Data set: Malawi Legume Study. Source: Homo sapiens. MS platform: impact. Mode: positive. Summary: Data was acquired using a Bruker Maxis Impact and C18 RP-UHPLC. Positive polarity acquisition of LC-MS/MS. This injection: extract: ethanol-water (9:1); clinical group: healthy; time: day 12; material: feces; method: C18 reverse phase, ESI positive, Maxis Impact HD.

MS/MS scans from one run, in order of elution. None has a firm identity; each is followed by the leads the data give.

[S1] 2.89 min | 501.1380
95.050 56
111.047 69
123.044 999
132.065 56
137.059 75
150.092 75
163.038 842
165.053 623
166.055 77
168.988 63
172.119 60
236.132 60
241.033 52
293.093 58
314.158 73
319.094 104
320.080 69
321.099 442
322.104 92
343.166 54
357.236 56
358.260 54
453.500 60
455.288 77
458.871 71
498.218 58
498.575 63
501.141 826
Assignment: Ion C25H25O11+, likely [M+H-H2O]+ of C25H26O12; structure open. A better scan would help confirm this.
Annotated peaks: m/z 501.141 C25H25O11+ precursor | m/z 321.099 C16H17O7+ | m/z 319.094 C20H15O4+ | m/z 241.033 C10H9O7+ | m/z 165.053 C9H9O3+ | m/z 163.038 C9H7O3+ | m/z 137.059 C8H9O2+ | m/z 123.044 C7H7O2+ | m/z 95.050 C6H7O+
Candidates for C25H26O12 [M+H-H2O]+, with the chance of each: O=C(C=Cc1ccc(O)c(O)c1)OC1C(O)CC(O)(C(=O)O)CC1OC(=O)CCc1ccc(O)c(O)c1 (in silico) 5% | O=C(C=Cc1ccc(O)c(O)c1)OC1CC(O)(C(=O)O)CC(OC(=O)CCc2ccc(O)c(O)c2)C1O (in silico) 5% | something else 90%

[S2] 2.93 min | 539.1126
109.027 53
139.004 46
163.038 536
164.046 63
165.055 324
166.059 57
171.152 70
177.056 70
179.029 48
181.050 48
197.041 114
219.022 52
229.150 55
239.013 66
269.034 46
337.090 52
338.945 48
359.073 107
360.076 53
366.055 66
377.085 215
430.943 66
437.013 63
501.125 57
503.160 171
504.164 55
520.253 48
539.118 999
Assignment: The ion is C25H24NaO12+. A better scan would help confirm this.
Annotated peaks: m/z 539.118 C25H24NaO12+ precursor | m/z 437.013 C19H10NaO11+ | m/z 197.041 C7H10NaO5+ | m/z 181.050 C9H9O4+ | m/z 177.056 C10H9O3+ | m/z 165.055 C9H9O3+
Candidates for C25H24O12 [M+Na]+, with the chance of each: Cynarin, O=C(C=Cc1ccc(O)c(O)c1)OC1CC(OC(=O)C=Cc2ccc(O)c(O)c2)(C(=O)O)CC(O)C1O 8% | O=C(C=Cc1ccc(O)c(O)c1)OC1CC(O)(C(=O)O)CC(O)C1OC(=O)C=Cc1cc(O)cc(O)c1 6% | Isochlorogenic acid A, O=C(C=Cc1ccc(O)c(O)c1)OC1CC(O)(C(=O)O)CC(OC(=O)C=Cc2ccc(O)c(O)c2)C1O 5% | 3,4-di-O-caffeoylquinic acid, O=C(C=Cc1ccc(O)c(O)c1)OC1CC(O)(C(=O)O)CC(O)C1OC(=O)C=Cc1ccc(O)c(O)c1 4% | O=COC1(O)CC(OC(=O)C=Cc2ccc(O)c(O)c2)C(O)C(OC(=O)C=Cc2ccc(O)c(O)c2)C1 3% | something else 74%

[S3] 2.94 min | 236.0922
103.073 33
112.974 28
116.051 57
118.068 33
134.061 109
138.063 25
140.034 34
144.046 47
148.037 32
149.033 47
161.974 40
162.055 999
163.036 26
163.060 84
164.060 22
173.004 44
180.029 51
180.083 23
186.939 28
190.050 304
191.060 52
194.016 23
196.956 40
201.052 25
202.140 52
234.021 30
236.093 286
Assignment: Ion C12H14NO4+, likely [M+H]+ of C12H13NO4; structure open. A better scan would help confirm this.
Annotated peaks: m/z 236.093 C12H14NO4+ precursor | m/z 190.050 C10H8NO3+ (loss of C2H6O) | m/z 180.029 C8H6NO4+ (loss of C4H8) | m/z 162.055 C9H8NO2+ (loss of C3H6O2) | m/z 134.061 C8H8NO+ | m/z 116.051 C8H6N+
Candidates for C12H13NO4 [M+H]+, with the chance of each: CCOC(=O)CC1C(=O)Nc2ccc(O)cc21 (in silico) 10% | something else 90%

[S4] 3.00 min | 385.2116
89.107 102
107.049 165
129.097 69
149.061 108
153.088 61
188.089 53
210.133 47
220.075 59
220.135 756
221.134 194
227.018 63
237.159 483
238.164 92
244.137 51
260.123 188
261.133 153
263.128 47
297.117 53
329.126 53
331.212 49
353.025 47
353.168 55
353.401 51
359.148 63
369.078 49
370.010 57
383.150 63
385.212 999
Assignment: Tentative composition C22H29N2O4+.
Annotated peaks: m/z 385.212 C22H29N2O4+ precursor | m/z 263.128 C15H19O4+ | m/z 237.159 C13H21N2O2+ | m/z 221.134 C17H17+ | m/z 220.135 C13H18NO2+ | m/z 107.049 C7H7O+ | m/z 89.107 C4H13N2+

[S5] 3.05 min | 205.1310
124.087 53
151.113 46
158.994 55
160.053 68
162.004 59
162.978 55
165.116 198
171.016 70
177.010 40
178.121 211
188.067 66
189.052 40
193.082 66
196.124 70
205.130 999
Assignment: The ion is C10H18N2NaO+. A better scan would help confirm this.

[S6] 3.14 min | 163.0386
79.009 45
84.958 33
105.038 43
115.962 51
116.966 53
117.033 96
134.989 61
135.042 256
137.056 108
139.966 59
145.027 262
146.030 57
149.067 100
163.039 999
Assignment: The ion is C9H7O3+. May be an in-source fragment.

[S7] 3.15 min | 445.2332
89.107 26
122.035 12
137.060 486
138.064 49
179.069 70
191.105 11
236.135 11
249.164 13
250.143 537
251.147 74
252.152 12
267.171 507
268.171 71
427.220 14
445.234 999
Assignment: Tentatively JBIR-94, COc1cc(CCC(=O)NCCCCNC(=O)CCc2ccc(O)c(OC)c2)ccc1O (C24H32N2O6, [M+H]+).
Annotated peaks: m/z 445.234 C24H33N2O6+ precursor | m/z 268.171 C18H22NO+ | m/z 267.171 C14H23N2O3+ | m/z 250.143 C14H20NO3+ | m/z 179.069 C10H11O3+ | m/z 137.060 C8H9O2+ | m/z 89.107 C4H13N2+
Candidates for C24H32N2O6 [M+H]+, with the chance of each: JBIR-94, COc1cc(CCC(=O)NCCCCNC(=O)CCc2ccc(O)c(OC)c2)ccc1O 67% | something else 33%

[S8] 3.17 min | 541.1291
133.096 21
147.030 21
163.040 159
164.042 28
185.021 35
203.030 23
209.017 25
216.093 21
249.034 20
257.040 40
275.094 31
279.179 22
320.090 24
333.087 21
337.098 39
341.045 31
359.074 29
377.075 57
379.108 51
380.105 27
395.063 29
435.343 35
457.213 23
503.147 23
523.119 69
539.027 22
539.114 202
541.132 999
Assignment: Tentative composition C25H26NaO12+. A better scan would help confirm this.
Annotated peaks: m/z 541.132 C25H26NaO12+ precursor | m/z 523.119 C25H24NaO11+ (loss of H2O) | m/z 395.063 C17H15O11+ | m/z 341.045 C12H14NaO10+ | m/z 203.030 C9H8NaO4+ | m/z 185.021 C9H6NaO3+ | m/z 163.040 C9H7O3+ | m/z 147.030 C5H7O5+

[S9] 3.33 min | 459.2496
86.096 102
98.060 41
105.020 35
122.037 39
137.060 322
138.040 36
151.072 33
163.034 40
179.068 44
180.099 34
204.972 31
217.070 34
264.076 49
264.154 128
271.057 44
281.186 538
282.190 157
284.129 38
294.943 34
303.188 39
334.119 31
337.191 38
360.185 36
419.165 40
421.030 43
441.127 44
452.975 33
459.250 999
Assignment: Ion C25H35N2O6+, likely [M+H]+ of C25H34N2O6; structure open.
Annotated peaks: m/z 459.250 C25H35N2O6+ precursor | m/z 337.191 C21H25N2O2+ | m/z 284.129 C17H18NO3+ | m/z 281.186 C15H25N2O3+ | m/z 217.070 C9H13O6+ | m/z 163.034 C4H7N2O5+ | m/z 151.072 C4H11N2O4+ | m/z 138.040 C3H8NO5+ | m/z 137.060 C8H9O2+ | m/z 98.060 C5H8NO+ | m/z 86.096 C5H12N+
Candidates for C25H34N2O6 [M+H]+, with the chance of each: COc1ccc(CC(=O)NCC(C)(C)CNC(=O)Cc2ccc(OC)c(OC)c2)cc1OC 9% | COc1cc(CCC(=O)NCCCCCNC(=O)CCc2ccc(O)c(OC)c2)ccc1O (in silico) 9% | something else 82%

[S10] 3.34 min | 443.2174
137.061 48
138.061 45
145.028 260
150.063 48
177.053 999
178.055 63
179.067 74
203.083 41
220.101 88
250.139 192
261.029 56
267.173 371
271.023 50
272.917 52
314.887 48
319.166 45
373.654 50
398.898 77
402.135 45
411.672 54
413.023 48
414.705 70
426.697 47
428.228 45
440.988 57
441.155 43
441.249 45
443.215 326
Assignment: Tentative composition C24H31N2O6+.
Annotated peaks: m/z 443.215 C24H31N2O6+ precursor | m/z 319.166 C17H23N2O4+ | m/z 267.173 C19H23O+ | m/z 203.083 C11H11N2O2+ | m/z 179.067 C5H11N2O5+ | m/z 177.053 C10H9O3+ | m/z 145.028 C9H5O2+ | m/z 137.061 C8H9O2+

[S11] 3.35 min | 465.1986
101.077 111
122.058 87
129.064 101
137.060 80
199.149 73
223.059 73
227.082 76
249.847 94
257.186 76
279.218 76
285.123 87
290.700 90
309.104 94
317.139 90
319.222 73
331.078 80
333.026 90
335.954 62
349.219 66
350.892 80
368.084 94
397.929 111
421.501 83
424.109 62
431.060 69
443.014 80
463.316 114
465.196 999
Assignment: The ion is C24H30N2NaO6+. This ion alone may not settle the call.

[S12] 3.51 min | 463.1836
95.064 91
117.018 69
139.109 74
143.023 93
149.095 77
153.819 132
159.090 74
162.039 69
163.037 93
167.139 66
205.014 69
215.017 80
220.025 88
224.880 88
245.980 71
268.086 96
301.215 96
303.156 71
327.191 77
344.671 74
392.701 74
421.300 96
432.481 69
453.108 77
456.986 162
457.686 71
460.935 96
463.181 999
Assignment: Tentative composition C24H28N2NaO6+. A better scan would help confirm this.

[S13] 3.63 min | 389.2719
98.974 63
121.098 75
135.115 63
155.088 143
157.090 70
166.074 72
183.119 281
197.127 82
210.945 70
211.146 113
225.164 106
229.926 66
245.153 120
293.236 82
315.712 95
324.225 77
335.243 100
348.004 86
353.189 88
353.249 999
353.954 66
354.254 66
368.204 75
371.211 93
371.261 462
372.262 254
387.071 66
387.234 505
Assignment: The ion is C24H37O4+. A better scan would help confirm this.

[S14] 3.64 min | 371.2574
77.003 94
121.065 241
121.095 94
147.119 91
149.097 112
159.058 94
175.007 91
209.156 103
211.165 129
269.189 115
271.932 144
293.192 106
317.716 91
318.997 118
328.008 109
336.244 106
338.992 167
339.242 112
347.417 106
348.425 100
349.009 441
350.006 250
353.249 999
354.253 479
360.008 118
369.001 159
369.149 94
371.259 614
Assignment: Tentative composition C24H35O3+.

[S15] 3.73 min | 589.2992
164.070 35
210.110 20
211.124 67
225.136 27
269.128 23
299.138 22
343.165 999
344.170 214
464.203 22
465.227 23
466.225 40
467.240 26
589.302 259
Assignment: Tentatively C=CC1=C(C)C(CC2=NC(=Cc3[nH]c(CC4NC(=O)C(C)=C4CC)c(C)c3CCC(=O)O)C(CCC(=O)O)=C2C)NC1=O (C33H40N4O6, [M+H]+).
Annotated peaks: m/z 589.302 C33H41N4O6+ precursor | m/z 343.165 C19H23N2O4+ | m/z 211.124 C14H15N2+
Candidates for C33H40N4O6 [M+H]+, with the chance of each: C=CC1=C(C)C(CC2=NC(=Cc3[nH]c(CC4NC(=O)C(C)=C4CC)c(C)c3CCC(=O)O)C(CCC(=O)O)=C2C)NC1=O 58% | something else 42%

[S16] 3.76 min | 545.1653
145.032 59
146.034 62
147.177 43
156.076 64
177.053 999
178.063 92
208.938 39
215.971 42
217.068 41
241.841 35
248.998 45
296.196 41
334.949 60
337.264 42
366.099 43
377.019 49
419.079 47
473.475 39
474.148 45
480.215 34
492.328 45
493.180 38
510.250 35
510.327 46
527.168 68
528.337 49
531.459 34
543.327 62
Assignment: Ion C27H29O12+, likely [M+H]+ of C27H28O12; structure open.
Annotated peaks: m/z 177.053 C10H9O3+
Candidates for C27H28O12 [M+H]+, with the chance of each: methyl 3,4-dicaffeoylquinate, COC(=O)C1(O)CC(O)C(OC(=O)C=Cc2ccc(O)c(OC)c2)C(OC(=O)C=Cc2ccc(O)c(O)c2)C1 4% | COC(=O)C1(O)CC(O)C(OC(=O)C=Cc2ccc(O)c(O)c2)C(OC(=O)C=Cc2ccc(OC)c(O)c2)C1 4% | 4,5-Diferuloylquinic acid, COc1cc(C=CC(=O)OC2CC(O)(C(=O)O)CC(O)C2OC(=O)C=Cc2ccc(O)c(OC)c2)ccc1O 3% | something else 89%

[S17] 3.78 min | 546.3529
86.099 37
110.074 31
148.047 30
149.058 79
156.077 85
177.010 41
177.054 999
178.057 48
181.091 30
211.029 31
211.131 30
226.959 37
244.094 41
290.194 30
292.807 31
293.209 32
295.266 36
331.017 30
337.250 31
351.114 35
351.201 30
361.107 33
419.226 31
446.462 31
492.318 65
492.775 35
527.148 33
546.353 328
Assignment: [M+H]+ of C30H47N3O6; probably His-CA, CC(CCC(=O)NC(Cc1cnc[nH]1)C(=O)O)C1CCC2C3C(O)CC4CC(O)CCC4(C)C3CC(O)C12C or a near isomer. Likely class: Steroids and steroid derivatives. A better scan would help confirm this.
Annotated peaks: m/z 546.353 C30H48N3O6+ precursor | m/z 177.054 C10H9O3+ | m/z 156.077 C6H10N3O2+
Candidates for C30H47N3O6 [M+H]+, with the chance of each: His-CA, CC(CCC(=O)NC(Cc1cnc[nH]1)C(=O)O)C1CCC2C3C(O)CC4CC(O)CCC4(C)C3CC(O)C12C 37% | CC(CCC(=O)c1ncc(CC(N)C(=O)O)[nH]1)C1CCC2C3C(O)CC4CC(O)CCC4(C)C3CC(O)C12C 6% | something else 57%

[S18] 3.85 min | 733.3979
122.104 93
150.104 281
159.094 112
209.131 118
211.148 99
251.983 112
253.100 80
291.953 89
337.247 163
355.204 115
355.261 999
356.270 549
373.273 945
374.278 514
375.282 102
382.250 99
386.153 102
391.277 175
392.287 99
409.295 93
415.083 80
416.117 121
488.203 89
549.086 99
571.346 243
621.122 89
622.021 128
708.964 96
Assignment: Tentative composition C36H61O15+.
Annotated peaks: m/z 571.346 C30H51O10+ | m/z 409.295 C24H41O5+ | m/z 373.273 C24H37O3+ | m/z 355.261 C24H35O2+ | m/z 355.204 C26H27O+ | m/z 253.100 C20H13+ | m/z 211.148 C16H19+ | m/z 209.131 C16H17+
Candidates for C36H60O15 [M+H]+, with the chance of each: CC(CCC(=O)O)C1CCC2C3C(OC4OC(CO)C(O)C(O)C4O)CC4CC(O)CCC4(C)C3CC(OC3OC(CO)C(O)C(O)C3O)C12C 7% | CC(CCC(=O)OC1OC(COC2OC(CO)C(O)C(O)C2O)C(O)C(O)C1O)C1CCC2C3C(O)CC4CC(O)CCC4(C)C3CC(O)C12C (in silico) 4% | something else 89%

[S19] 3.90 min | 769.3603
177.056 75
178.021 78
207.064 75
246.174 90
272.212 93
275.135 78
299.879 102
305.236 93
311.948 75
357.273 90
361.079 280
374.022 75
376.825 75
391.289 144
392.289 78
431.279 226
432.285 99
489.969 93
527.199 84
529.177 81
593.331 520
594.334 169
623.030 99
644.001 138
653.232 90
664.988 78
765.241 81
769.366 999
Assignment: Tentative composition C36H58NaO16+. A better scan would help confirm this.
